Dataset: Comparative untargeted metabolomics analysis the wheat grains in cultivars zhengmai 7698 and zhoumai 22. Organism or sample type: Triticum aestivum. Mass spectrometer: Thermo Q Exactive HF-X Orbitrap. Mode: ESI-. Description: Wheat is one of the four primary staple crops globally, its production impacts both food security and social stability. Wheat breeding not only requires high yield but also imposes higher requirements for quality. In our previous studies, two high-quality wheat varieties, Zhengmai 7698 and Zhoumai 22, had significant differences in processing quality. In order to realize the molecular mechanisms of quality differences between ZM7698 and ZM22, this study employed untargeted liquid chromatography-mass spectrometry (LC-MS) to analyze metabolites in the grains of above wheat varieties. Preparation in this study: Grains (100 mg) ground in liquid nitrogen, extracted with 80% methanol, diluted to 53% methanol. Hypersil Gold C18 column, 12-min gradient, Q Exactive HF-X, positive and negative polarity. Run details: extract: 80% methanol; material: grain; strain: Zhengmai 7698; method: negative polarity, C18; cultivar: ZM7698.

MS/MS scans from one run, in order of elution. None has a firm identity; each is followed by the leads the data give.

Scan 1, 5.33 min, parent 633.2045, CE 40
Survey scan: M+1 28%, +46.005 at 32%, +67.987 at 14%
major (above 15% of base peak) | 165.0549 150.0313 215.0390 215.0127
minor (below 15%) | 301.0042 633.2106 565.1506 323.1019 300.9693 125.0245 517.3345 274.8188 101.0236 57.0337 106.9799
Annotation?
Best ion formula, uncertain: C27H37O17-.

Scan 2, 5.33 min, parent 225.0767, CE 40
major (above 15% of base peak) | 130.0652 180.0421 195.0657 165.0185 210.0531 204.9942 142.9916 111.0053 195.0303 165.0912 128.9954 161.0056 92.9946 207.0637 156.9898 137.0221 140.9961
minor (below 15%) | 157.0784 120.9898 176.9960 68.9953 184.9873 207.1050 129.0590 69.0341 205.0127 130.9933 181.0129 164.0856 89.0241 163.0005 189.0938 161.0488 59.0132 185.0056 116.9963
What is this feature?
Mass differences fit CH2O to 195.0657. The spectrum may be mixed.

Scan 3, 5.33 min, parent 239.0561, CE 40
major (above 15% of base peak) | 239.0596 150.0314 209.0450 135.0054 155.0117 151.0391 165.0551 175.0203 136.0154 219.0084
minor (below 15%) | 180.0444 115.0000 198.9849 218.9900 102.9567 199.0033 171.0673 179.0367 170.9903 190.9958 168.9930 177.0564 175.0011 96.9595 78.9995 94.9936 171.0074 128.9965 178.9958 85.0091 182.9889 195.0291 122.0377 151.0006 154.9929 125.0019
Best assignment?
Mass differences fit CH2O to 209.0450. The spectrum may be mixed.

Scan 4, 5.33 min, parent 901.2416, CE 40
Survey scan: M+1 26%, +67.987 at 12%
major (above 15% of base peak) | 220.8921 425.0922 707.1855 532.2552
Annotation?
Best ion formula, uncertain: C42H45O22-. Some main peaks are unassigned, so the spectrum may be mixed.

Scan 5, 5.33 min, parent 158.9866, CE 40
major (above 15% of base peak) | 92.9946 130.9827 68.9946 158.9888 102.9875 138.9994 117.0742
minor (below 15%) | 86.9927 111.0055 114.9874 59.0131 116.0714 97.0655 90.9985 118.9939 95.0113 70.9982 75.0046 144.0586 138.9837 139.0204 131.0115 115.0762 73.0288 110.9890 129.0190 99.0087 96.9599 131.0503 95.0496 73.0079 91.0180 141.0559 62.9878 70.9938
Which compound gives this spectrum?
No annotation. The spectrum may be mixed.

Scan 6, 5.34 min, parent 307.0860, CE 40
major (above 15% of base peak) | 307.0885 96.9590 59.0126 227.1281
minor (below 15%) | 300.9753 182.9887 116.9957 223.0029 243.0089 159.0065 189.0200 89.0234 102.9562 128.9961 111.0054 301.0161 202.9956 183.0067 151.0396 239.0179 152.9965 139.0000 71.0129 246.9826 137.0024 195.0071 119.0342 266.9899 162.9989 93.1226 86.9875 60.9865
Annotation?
Mass differences fit SO3 to 227.1281. Formula candidates: C12H19O7S- 0.14. The spectrum may be mixed.

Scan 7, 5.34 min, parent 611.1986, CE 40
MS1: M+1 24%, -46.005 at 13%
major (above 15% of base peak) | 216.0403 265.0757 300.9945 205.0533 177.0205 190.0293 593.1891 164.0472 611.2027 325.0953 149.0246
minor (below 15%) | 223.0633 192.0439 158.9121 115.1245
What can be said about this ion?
The ion is C28H35O15-. A better scan would help confirm this.

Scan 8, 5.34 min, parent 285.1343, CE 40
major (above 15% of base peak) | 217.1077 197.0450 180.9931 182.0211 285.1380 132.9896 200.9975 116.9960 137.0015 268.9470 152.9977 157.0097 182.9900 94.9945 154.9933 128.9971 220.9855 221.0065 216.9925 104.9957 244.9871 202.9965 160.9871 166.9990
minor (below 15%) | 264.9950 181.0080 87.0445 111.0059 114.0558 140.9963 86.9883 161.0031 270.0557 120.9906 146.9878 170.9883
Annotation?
No confident match or formula. The spectrum may be mixed.
